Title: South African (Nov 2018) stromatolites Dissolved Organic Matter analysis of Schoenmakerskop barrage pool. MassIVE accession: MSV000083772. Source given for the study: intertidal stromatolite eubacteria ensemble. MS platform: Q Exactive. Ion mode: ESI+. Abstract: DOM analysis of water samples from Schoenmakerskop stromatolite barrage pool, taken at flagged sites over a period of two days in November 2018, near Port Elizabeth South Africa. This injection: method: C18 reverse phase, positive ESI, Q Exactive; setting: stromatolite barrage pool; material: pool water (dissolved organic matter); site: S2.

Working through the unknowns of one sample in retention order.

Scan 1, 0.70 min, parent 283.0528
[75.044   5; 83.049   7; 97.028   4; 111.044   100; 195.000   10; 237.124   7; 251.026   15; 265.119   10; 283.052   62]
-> Mass differences fit CH4O to 251.026. Fragments with one fitting formula: 83.049 C5H7O+, 75.044 C3H7O2+. Tentative formulas, best first: C17H12ClO2+, score 0.10. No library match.

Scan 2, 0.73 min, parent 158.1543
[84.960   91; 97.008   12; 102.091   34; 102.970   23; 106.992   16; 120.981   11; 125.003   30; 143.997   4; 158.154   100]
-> Ion formula probably C9H20NO+. Much of the strong signal is not assigned to this ion.

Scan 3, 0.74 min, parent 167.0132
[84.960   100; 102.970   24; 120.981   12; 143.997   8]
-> Reads as inorganic or metal-containing ion.

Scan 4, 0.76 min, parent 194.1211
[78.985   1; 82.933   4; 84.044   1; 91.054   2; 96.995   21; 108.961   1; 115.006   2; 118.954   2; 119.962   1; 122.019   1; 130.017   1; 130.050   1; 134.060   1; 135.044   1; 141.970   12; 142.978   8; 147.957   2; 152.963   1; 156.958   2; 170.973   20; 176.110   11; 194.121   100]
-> Mass differences fit H2O to 176.110. No confident formula. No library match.

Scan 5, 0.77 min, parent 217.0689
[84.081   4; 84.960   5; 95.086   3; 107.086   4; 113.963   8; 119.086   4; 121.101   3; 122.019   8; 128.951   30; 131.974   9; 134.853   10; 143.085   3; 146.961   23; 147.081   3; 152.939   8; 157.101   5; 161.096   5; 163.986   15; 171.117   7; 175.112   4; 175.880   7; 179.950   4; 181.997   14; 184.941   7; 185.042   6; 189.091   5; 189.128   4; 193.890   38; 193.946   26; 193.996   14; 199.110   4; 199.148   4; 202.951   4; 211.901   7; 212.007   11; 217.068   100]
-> Mass differences fit CH4O to 185.042. Fragments with one fitting formula: 157.101 C12H13+, 119.086 C9H11+. No confident formula. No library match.

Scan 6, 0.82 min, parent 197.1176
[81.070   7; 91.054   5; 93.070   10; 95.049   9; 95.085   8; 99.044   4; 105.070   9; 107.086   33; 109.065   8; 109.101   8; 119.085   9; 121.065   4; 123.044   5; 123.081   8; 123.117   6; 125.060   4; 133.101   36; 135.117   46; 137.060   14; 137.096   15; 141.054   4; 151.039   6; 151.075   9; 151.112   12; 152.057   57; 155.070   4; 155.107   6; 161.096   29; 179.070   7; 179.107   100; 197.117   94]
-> Likely Loliolide, CC1(C)CC(O)CC2(C)OC(=O)C=C12 or a close isomer (C11H16O3, [M+H]+). Class: Benzofurans.
Chance of each structure for C11H16O3 [M+H]+: Loliolide, CC1(C)CC(O)CC2(C)OC(=O)C=C12, p=0.41; other, p=0.59
Assigned peaks: 81.070 C6H9+; 91.054 C7H7+; 93.070 C7H9+; 95.049 C6H7O+; 95.085 C7H11+; 99.044 C5H7O2+ (loss of C6H10O); 105.070 C8H9+ (loss of C3H8O3); 107.086 C8H11+ (loss of C3H6O3); 109.065 C7H9O+ (loss of C4H8O2); 109.101 C8H13+ (loss of C3H4O3); 119.085 C9H11+ (loss of C2H6O3); 121.065 C8H9O+ (loss of C3H8O2); 123.044 C7H7O2+ (loss of C4H10O); 123.081 C8H11O+ (loss of C3H6O2); 123.117 C9H15+ (loss of C2H2O3); 125.060 C7H9O2+ (loss of C4H8O); 133.101 C10H13+ (loss of CH2O2 + H2O); 135.117 C10H15+ (loss of CH2O3); 137.060 C8H9O2+ (loss of C3H8O); 137.096 C9H13O+ (loss of C2H4O2); 141.054 C7H9O3+ (loss of C4H8); 151.075 C9H11O2+ (loss of C2H6O); 151.112 C10H15O+ (loss of CH2O2); 155.070 C8H11O3+ (loss of C3H6); 155.107 C9H15O2+ (loss of C2H2O); 161.096 C11H13O+ (loss of 2 H2O); 179.107 C11H15O2+ (loss of H2O); 197.117 precursor

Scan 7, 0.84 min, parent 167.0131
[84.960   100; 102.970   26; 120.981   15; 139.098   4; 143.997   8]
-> Reads as inorganic or metal-containing ion.

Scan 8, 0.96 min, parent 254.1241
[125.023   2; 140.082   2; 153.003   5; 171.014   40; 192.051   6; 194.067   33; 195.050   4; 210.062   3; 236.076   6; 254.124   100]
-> Mass differences fit C3H9N to 195.050. No confident formula. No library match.

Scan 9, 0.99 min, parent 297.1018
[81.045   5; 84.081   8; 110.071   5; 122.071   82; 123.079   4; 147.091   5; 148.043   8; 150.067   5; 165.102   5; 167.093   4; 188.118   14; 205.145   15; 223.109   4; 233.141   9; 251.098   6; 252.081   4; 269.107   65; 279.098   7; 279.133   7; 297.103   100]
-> Mass differences fit CO to 269.107. Tentative formulas, best first: C12H17N4O3S+, score 0.87. If right, neutral C12H16N4O3S, [M+H]+. If C12H17N4O3S+: main product ions: 269.107 C11H17N4O2S+, 223.109 C11H15N2O3+, 205.145 C11H17N4+, 188.118 C11H14N3+, 167.093 C7H11N4O+, 165.102 C9H13N2O+, 150.067 C7H8N3O+, 148.043 C5H10NO2S+, 147.091 C9H11N2+, 122.071 C6H8N3+, 110.071 C5H8N3+, 84.081 C5H10N+, 81.045 C4H5N2+. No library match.

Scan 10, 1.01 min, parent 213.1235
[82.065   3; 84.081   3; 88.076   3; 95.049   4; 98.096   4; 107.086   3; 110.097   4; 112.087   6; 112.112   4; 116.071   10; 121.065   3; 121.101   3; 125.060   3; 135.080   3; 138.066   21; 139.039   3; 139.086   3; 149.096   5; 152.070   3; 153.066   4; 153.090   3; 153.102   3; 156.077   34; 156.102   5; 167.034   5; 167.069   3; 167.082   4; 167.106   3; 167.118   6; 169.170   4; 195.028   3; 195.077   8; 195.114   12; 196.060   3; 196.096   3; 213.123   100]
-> Ion formula probably C10H17N2O3+.

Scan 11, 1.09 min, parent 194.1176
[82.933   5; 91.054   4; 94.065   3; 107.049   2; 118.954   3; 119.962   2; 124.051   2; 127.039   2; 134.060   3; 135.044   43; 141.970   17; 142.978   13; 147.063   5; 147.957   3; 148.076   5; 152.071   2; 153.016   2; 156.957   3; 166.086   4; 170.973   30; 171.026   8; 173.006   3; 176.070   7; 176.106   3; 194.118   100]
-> Likely formula C11H15NO2 ([M+H]+, ion C11H16NO2+).

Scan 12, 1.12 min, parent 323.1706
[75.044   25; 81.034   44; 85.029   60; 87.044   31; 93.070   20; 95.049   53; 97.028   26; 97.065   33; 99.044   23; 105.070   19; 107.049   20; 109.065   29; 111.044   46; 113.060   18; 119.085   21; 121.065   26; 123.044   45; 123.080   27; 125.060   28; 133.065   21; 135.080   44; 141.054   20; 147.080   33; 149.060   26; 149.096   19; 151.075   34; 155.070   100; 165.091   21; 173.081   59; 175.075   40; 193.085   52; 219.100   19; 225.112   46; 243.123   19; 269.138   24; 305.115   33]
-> Mass differences fit 3 H2O to 269.138. Tentative formulas, best first: C14H27O8+, score 0.58. If right, neutral C14H26O8, [M+H]+. If C14H27O8+: fragment formulas: 269.138 C14H21O5+, 243.123 C12H19O5+, 225.112 C12H17O4+, 193.085 C11H13O3+, 175.075 C11H11O2+, 173.081 C8H13O4+, 165.091 C10H13O2+, 155.070 C8H11O3+, 151.075 C9H11O2+, 149.096 C10H13O+, 149.060 C9H9O2+, 147.080 C10H11O+, 141.054 C7H9O3+, 135.080 C9H11O+, 133.065 C9H9O+, 125.060 C7H9O2+, 123.080 C8H11O+, 123.044 C7H7O2+, 121.065 C8H9O+, 119.085 C9H11+, 113.060 C6H9O2+, 111.044 C6H7O2+, 109.065 C7H9O+, 107.049 C7H7O+, 105.070 C8H9+, 99.044 C5H7O2+, 97.065 C6H9O+, 97.028 C5H5O2+, 95.049 C6H7O+, 93.070 C7H9+, 87.044 C4H7O2+, 85.029 C4H5O2+, 81.034 C5H5O+, 75.044 C3H7O2+. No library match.

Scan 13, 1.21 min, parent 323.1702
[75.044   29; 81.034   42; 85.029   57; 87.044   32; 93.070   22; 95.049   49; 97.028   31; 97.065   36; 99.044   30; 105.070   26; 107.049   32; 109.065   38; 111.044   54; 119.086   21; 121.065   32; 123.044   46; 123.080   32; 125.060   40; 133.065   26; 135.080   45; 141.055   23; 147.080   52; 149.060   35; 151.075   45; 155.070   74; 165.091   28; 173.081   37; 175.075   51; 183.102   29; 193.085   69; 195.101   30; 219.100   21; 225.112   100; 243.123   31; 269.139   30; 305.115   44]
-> Mass differences fit 3 H2O to 269.139. Fragments with one fitting formula: 173.081 C8H13O4+, 123.080 C8H11O+, 123.044 C7H7O2+, 121.065 C8H9O+, 119.086 C9H11+, 111.044 C6H7O2+, 109.065 C7H9O+, 107.049 C7H7O+, 105.070 C8H9+, 99.044 C5H7O2+, 97.065 C6H9O+, 97.028 C5H5O2+, 95.049 C6H7O+, 93.070 C7H9+, 87.044 C4H7O2+, 85.029 C4H5O2+, 81.034 C5H5O+, 75.044 C3H7O2+. No confident formula. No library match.

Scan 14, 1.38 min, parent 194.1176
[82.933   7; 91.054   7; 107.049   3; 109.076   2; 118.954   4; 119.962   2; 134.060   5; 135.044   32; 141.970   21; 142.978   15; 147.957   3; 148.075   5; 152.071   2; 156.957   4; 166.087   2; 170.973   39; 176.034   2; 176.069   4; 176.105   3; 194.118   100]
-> Composition C11H16NO2+; not identified further. A better scan would help confirm this.

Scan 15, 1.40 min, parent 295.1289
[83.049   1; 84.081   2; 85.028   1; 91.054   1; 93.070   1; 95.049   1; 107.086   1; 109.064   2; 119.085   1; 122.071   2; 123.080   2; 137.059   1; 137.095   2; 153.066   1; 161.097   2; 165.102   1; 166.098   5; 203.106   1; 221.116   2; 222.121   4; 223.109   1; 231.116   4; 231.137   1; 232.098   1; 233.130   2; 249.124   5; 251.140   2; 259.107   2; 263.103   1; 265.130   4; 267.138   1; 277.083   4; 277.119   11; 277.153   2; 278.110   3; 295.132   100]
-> Mass differences fit H2O to 277.119, 2 H2O to 259.107, CO2 to 251.140, CH2O2 to 249.124. Fragments with one fitting formula: 166.098 C8H12N3O+, 165.102 C9H13N2O+, 153.066 C7H9N2O2+, 123.080 C8H11O+, 122.071 C6H8N3+, 119.085 C9H11+, 109.064 C7H9O+, 107.086 C8H11+, 95.049 C6H7O+, 93.070 C7H9+, 91.054 C7H7+, 85.028 C4H5O2+, 84.081 C5H10N+, 83.049 C5H7O+. Commonly read as 84.081 (lysine or pipecolate immonium), though other structures fit. No confident formula. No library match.
